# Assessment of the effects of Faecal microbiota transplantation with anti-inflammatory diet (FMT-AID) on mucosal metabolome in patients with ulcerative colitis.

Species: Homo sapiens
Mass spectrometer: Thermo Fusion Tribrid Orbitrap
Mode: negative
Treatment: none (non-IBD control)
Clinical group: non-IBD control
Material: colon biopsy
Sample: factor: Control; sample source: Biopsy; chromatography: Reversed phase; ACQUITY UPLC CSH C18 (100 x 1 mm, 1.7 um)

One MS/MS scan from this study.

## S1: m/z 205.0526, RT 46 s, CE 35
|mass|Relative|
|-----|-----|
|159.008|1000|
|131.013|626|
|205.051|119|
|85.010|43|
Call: Ion formula probably C11H9O4-. (p = 0.77) The spectrum may be mixed.
